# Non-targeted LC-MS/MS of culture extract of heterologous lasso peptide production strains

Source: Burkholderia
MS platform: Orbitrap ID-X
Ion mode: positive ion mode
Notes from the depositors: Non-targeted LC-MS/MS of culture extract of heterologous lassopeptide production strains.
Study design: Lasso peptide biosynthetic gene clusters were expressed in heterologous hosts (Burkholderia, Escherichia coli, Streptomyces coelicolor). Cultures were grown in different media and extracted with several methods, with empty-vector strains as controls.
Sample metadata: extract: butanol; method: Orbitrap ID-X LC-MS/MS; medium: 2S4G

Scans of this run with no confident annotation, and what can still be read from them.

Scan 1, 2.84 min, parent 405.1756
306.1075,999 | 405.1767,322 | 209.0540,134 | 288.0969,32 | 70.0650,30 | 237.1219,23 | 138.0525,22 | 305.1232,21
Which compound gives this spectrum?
Ion C17H26N4NaO6+, likely [M+Na]+ of C17H26N4O6; structure open. Class: Polypeptides. Another ion of the same compound would help confirm this.
Peaks: 209.0540: C7H10N2NaO4+ (loss of C10H16N2O2) | 306.1075: C14H19NaO6+• | 405.1767: C17H26N4NaO6+ (precursor)

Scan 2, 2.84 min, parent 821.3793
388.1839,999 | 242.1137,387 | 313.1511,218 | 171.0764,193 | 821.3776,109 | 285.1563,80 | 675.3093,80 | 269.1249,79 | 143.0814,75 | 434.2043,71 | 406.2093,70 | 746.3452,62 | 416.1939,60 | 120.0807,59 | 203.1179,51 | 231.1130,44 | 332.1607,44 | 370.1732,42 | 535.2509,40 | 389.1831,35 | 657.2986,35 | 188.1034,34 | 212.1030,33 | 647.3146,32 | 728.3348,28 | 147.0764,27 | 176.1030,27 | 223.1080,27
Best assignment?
Small ions: 171.0764 C7H11N2O3+, 143.0814 C6H11N2O2+, 120.0807 C8H10N+. No formula scored well. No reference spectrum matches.

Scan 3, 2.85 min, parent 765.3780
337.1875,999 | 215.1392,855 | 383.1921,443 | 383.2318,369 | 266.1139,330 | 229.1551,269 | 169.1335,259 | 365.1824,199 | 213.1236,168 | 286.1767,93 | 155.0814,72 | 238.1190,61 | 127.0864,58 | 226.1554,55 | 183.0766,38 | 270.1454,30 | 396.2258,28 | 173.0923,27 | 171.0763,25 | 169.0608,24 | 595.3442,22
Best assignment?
Ion C34H53N8O12+, likely [2M+H]+ of C17H26N4O6; structure open. Another ion of the same compound would help confirm this.
Peaks: 127.0864: C6H11N2O+ | 155.0814: C7H11N2O2+ | 169.1335: C9H17N2O+ | 213.1236: C10H17N2O3+ | 215.1392: C10H19N2O3+ | 226.1554: C11H20N3O2+ | 229.1551: C11H21N2O3+ | 238.1190: C11H16N3O3+ | 266.1139: C12H16N3O4+

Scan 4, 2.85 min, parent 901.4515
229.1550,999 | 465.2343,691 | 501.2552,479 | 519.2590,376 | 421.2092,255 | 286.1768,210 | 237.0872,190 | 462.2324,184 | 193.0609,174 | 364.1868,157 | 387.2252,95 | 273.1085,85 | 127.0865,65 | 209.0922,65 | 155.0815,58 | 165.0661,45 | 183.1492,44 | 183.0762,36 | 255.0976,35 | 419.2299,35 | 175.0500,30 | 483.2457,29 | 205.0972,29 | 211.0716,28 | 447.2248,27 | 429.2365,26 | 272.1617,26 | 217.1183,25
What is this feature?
Small ions: 155.0815 C7H11N2O2+, 127.0865 C6H11N2O+. No formula scored well. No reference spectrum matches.

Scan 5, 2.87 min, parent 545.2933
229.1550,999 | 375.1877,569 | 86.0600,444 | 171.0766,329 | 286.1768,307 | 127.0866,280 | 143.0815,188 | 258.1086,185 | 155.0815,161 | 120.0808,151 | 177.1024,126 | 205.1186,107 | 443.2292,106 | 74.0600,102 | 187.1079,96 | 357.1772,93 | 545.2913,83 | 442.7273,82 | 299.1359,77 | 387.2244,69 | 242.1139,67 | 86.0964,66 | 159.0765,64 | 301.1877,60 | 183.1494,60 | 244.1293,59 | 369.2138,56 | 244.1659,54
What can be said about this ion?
Ion formula probably C23H41N6O9+. Another ion of the same compound would help confirm this.
Peaks: 74.0600: C3H8NO+ | 86.0600: C4H8NO+ | 86.0964: C5H12N+ | 120.0808: C8H10N+ | 127.0866: C6H11N2O+ | 143.0815: C6H11N2O2+ | 155.0815: C7H11N2O2+ | 159.0765: C6H11N2O3+ | 171.0766: C7H11N2O3+ | 177.1024: C10H13N2O+ | 183.1494: C10H19N2O+ | 187.1079: C8H15N2O3+ | 205.1186: C8H17N2O4+ | 229.1550: C11H21N2O3+ | 242.1139: C10H16N3O4+ | 244.1293: C10H18N3O4+ | 244.1659: C11H22N3O3+ | 258.1086: C10H16N3O5+ | 286.1768: C13H24N3O4+ | 299.1359: C12H19N4O5+ | 301.1877: C13H25N4O4+ | 357.1772: C15H25N4O6+ (loss of C8H16N2O3) | 369.2138: C17H29N4O5+ (loss of C6H12N2O4) | 375.1877: C15H27N4O7+ (loss of C8H14N2O2) | 387.2244: C17H31N4O6+ (loss of C6H10N2O3) | 545.2913: C23H41N6O9+ (precursor)

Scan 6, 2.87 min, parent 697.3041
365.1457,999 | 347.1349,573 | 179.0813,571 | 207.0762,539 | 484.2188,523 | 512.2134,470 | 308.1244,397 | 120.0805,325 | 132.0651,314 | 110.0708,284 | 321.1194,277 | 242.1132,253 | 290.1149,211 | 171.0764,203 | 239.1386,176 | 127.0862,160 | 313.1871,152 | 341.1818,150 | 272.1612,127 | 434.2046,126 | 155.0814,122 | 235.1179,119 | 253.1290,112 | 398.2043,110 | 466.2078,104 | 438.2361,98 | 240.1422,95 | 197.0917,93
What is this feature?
Small ions: 171.0764 C7H11N2O3+, 155.0814 C7H11N2O2+, 132.0651 C5H10NO3+, 120.0805 C8H10N+, 110.0708 C5H8N3+. Possible markers: 120.0805 (phenylalanine immonium), 110.0708 (histidine immonium). No formula scored well. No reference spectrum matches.

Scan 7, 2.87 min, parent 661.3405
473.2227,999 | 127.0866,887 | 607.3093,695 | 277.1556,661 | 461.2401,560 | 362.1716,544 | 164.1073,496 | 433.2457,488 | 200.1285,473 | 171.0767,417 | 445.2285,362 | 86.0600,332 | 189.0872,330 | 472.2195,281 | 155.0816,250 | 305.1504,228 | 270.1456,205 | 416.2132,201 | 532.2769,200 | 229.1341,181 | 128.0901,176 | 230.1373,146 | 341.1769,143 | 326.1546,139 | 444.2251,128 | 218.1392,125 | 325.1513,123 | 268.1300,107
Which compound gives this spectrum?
Precursor loses 3 H2O to 607.3093. Small ions: 171.0767 C7H11N2O3+, 164.1073 C10H14NO+, 155.0816 C7H11N2O2+, 127.0866 C6H11N2O+, 86.0600 C4H8NO+. Candidate ion formulas, none certain: C28H49N6O12+, score 0.14. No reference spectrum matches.

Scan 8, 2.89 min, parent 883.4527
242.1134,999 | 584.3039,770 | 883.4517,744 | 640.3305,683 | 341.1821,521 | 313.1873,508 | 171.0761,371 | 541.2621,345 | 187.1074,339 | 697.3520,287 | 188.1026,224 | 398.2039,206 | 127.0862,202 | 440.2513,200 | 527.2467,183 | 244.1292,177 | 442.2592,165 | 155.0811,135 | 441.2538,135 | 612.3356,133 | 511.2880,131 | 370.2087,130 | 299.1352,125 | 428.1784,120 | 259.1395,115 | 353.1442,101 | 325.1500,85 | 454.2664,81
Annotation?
Ion formula probably C38H63N10O14+.
Peaks: 127.0862: C6H11N2O+ | 155.0811: C7H11N2O2+ | 171.0761: C7H11N2O3+ | 187.1074: C8H15N2O3+ | 188.1026: C7H14N3O3+ | 242.1134: C10H16N3O4+ | 244.1292: C10H18N3O4+ | 259.1395: C10H19N4O4+ | 299.1352: C12H19N4O5+ | 313.1873: C14H25N4O4+ | 697.3520: C30H49N8O11+ (loss of C8H14N2O3) | 883.4517: C38H63N10O14+ (precursor)

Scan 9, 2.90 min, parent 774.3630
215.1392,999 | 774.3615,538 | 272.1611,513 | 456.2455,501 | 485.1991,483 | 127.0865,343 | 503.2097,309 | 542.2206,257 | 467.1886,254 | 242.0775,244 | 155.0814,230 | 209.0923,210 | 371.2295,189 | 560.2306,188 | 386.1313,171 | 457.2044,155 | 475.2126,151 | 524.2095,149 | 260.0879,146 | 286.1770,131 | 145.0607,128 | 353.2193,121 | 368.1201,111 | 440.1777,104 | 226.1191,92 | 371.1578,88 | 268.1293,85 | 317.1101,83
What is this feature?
Small ions: 155.0814 C7H11N2O2+, 145.0607 C5H9N2O3+, 127.0865 C6H11N2O+. No formula scored well. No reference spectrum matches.

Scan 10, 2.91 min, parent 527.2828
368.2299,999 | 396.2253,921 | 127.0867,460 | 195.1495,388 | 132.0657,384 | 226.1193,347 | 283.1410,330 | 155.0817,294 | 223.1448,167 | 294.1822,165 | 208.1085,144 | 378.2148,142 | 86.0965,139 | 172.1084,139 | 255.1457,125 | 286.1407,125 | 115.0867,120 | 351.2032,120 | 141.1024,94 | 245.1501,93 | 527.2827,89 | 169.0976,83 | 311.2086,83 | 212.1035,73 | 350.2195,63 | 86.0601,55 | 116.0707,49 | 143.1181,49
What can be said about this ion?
Ion C23H39N6O8+, likely [M+H]+ of C23H38N6O8; structure open.
Peaks: 86.0601: C4H8NO+ | 86.0965: C5H12N+ | 115.0867: C5H11N2O+ | 116.0707: C5H10NO2+ | 127.0867: C6H11N2O+ | 132.0657: C5H10NO3+ | 141.1024: C7H13N2O+ | 143.1181: C7H15N2O+ | 155.0817: C7H11N2O2+ | 169.0976: C8H13N2O2+ | 172.1084: C7H14N3O2+ | 195.1495: C11H19N2O+ | 208.1085: C10H14N3O2+ | 212.1035: C9H14N3O3+ | 223.1448: C12H19N2O2+ | 226.1193: C10H16N3O3+ | 255.1457: C11H19N4O3+ | 283.1410: C12H19N4O4+ | 286.1407: C12H20N3O5+ | 294.1822: C15H24N3O3+ | 311.2086: C15H27N4O3+ | 350.2195: C17H28N5O3+ (loss of C6H11NO5) | 351.2032: C17H27N4O4+ (loss of C6H12N2O4) | 368.2299: C17H30N5O4+ (loss of C6H9NO4) | 378.2148: C18H28N5O4+ (loss of C5H11NO4) | 396.2253: C18H30N5O5+ (loss of C5H9NO3) | 527.2827: C23H39N6O8+ (precursor)

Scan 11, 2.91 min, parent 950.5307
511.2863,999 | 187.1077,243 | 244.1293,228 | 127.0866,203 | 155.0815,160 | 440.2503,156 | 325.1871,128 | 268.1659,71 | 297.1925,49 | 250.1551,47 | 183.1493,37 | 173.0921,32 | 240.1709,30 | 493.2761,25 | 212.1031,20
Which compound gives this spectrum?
Small ions: 155.0815 C7H11N2O2+, 127.0866 C6H11N2O+. No formula scored well. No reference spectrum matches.

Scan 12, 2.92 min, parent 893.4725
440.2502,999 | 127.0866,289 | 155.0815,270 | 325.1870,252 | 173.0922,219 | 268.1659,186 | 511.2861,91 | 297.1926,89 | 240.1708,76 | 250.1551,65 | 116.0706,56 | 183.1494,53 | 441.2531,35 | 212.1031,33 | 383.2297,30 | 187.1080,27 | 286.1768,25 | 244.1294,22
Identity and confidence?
Small ions: 173.0922 C7H13N2O3+, 155.0815 C7H11N2O2+, 127.0866 C6H11N2O+, 116.0706 C5H10NO2+. No formula scored well. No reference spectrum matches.

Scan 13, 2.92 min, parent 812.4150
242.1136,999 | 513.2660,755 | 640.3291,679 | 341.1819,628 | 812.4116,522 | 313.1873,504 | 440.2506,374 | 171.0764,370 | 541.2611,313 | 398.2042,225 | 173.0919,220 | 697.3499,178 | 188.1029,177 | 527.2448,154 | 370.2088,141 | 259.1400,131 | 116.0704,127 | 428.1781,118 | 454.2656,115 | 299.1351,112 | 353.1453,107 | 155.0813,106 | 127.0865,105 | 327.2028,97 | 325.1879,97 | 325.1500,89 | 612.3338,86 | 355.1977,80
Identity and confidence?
Ion formula probably C35H58N9O13+.
Peaks: 116.0704: C5H10NO2+ | 127.0865: C6H11N2O+ | 155.0813: C7H11N2O2+ | 171.0764: C7H11N2O3+ | 173.0919: C7H13N2O3+ | 188.1029: C7H14N3O3+ | 242.1136: C10H16N3O4+ | 259.1400: C10H19N4O4+ | 299.1351: C12H19N4O5+ | 313.1873: C14H25N4O4+ | 640.3291: C28H46N7O10+ (loss of C7H12N2O3) | 697.3499: C30H49N8O11+ (loss of C5H9NO2) | 812.4116: C35H58N9O13+ (precursor)

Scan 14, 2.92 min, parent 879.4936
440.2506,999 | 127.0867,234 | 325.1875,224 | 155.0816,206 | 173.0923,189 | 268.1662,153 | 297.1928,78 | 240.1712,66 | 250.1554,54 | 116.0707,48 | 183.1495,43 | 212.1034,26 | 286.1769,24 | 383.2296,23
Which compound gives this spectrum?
Ion C40H67N10O12+, likely [2M+H]+ of C20H33N5O6; structure open. Class: Polypeptides. Another ion of the same compound would help confirm this.
Peaks: 116.0707: C5H10NO2+ | 127.0867: C6H11N2O+ | 155.0816: C7H11N2O2+ | 173.0923: C7H13N2O3+ | 183.1495: C10H19N2O+ | 240.1712: C12H22N3O2+ | 250.1554: C13H20N3O2+ | 268.1662: C13H22N3O3+ | 297.1928: C14H25N4O3+

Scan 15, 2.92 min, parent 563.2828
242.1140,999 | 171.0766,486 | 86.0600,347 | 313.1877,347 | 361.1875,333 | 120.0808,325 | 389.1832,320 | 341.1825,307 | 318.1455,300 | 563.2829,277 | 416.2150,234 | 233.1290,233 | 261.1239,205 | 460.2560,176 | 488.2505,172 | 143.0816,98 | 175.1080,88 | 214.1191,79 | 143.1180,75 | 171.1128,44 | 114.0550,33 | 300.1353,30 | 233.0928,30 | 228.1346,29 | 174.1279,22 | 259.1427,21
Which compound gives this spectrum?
Ion C26H39N6O8+, likely [M+H]+ of C26H38N6O8; structure open.
Candidates for C26H38N6O8 [M+H]+, with the chance of each: CC(NC(=O)CNC(=O)C1CC(O)CN1C(=O)C(N)Cc1ccccc1)C(=O)NC(C(=O)NCC(=O)O)C(C)C (in silico), p=18% | none of these, p=82%
Peaks: 86.0600: C4H8NO+ | 120.0808: C8H10N+ | 143.0816: C6H11N2O2+ | 143.1180: C7H15N2O+ | 171.0766: C7H11N2O3+ | 171.1128: C8H15N2O2+ | 175.1080: C7H15N2O3+ | 214.1191: C9H16N3O3+ | 233.1290: C13H17N2O2+ | 242.1140: C10H16N3O4+ | 261.1239: C14H17N2O3+ | 313.1877: C14H25N4O4+ | 318.1455: C16H20N3O4+ | 341.1825: C15H25N4O5+ | 361.1875: C18H25N4O4+ | 389.1832: C19H25N4O5+ (loss of C7H14N2O3) | 416.2150: C17H30N5O7+ (loss of C9H9NO) | 460.2560: C23H34N5O5+ (loss of C3H5NO3) | 488.2505: C24H34N5O6+ (loss of C2H5NO2) | 563.2829: C26H39N6O8+ (precursor)

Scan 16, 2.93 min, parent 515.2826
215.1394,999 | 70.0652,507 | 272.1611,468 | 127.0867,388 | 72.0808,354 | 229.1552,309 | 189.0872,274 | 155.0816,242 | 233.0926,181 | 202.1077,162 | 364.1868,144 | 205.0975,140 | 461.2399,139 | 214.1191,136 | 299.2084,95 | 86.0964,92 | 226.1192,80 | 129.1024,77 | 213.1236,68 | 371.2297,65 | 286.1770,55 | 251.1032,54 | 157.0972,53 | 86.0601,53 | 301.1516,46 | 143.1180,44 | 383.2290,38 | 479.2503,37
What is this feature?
Ion C22H39N6O8+, likely [M+H]+ of C22H38N6O8; structure open. This scan alone may not settle the call.
Peaks: 70.0652: C4H8N+ | 72.0808: C4H10N+ | 86.0601: C4H8NO+ | 86.0964: C5H12N+ | 127.0867: C6H11N2O+ | 129.1024: C6H13N2O+ | 143.1180: C7H15N2O+ | 155.0816: C7H11N2O2+ | 157.0972: C7H13N2O2+ | 189.0872: C7H13N2O4+ | 202.1077: C9H16NO4+ | 205.0975: C11H13N2O2+ | 213.1236: C10H17N2O3+ | 214.1191: C9H16N3O3+ | 215.1394: C10H19N2O3+ | 226.1192: C10H16N3O3+ | 229.1552: C11H21N2O3+ | 233.0926: C12H13N2O3+ | 272.1611: C12H22N3O4+ | 286.1770: C13H24N3O4+ | 299.2084: C14H27N4O3+ | 301.1516: C12H21N4O5+ | 364.1868: C18H26N3O5+ (loss of C4H13N3O3) | 371.2297: C17H31N4O5+ (loss of C5H8N2O3)

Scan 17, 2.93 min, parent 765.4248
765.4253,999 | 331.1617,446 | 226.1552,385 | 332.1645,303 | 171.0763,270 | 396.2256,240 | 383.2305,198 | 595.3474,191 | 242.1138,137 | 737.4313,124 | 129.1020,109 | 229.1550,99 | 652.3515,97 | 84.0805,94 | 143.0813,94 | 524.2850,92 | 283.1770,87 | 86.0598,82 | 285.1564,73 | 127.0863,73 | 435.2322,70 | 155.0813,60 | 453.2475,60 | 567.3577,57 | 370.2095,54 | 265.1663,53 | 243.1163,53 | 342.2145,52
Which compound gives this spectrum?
Precursor loses CO to 737.4313. Small ions: 171.0763 C7H11N2O3+, 155.0813 C7H11N2O2+, 143.0813 C6H11N2O2+, 129.1020 C6H13N2O+, 127.0863 C6H11N2O+, 86.0598 C4H8NO+, 84.0805 C5H10N+. Possible markers: 84.0805 (lysine or pipecolate immonium). No formula scored well. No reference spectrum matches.

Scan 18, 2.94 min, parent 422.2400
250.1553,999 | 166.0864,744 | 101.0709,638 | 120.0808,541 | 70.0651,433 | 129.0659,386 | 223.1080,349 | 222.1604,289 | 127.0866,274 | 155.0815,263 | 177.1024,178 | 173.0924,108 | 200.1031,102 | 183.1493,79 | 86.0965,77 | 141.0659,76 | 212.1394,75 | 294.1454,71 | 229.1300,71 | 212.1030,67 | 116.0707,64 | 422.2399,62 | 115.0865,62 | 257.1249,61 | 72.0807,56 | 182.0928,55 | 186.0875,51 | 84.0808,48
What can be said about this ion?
Ion formula probably C20H32N5O5+.
Peaks: 70.0651: C4H8N+ | 72.0807: C4H10N+ | 84.0808: C5H10N+ | 86.0965: C5H12N+ | 101.0709: C4H9N2O+ | 115.0865: C5H11N2O+ | 116.0707: C5H10NO2+ | 120.0808: C8H10N+ | 127.0866: C6H11N2O+ | 129.0659: C5H9N2O2+ | 141.0659: C6H9N2O2+ | 155.0815: C7H11N2O2+ | 166.0864: C9H12NO2+ | 173.0924: C7H13N2O3+ | 177.1024: C10H13N2O+ | 182.0928: C8H12N3O2+ | 183.1493: C10H19N2O+ | 186.0875: C7H12N3O3+ | 200.1031: C8H14N3O3+ | 212.1030: C9H14N3O3+ | 212.1394: C10H18N3O2+ | 222.1604: C12H20N3O+ | 223.1080: C11H15N2O3+ (loss of C9H17N3O2) | 229.1300: C9H17N4O3+ (loss of C11H15NO2) | 250.1553: C13H20N3O2+ (loss of C7H12N2O3) | 257.1249: C10H17N4O4+ (loss of C10H15NO) | 294.1454: C14H20N3O4+ (loss of C6H12N2O) | 422.2399: C20H32N5O5+ (precursor)

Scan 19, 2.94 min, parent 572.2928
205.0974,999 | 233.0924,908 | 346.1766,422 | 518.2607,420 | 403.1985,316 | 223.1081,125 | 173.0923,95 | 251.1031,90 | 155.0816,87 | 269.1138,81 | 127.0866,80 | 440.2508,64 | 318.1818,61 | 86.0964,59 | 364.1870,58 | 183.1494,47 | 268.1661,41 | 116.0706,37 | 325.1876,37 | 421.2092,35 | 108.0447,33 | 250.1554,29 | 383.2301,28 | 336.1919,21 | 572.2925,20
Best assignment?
Precursor loses 3 H2O to 518.2607. Small ions: 173.0923 C7H13N2O3+, 155.0816 C7H11N2O2+, 127.0866 C6H11N2O+, 86.0964 C5H12N+. Candidate ion formulas, none certain: C25H42N5O10+, score 0.11. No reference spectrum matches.
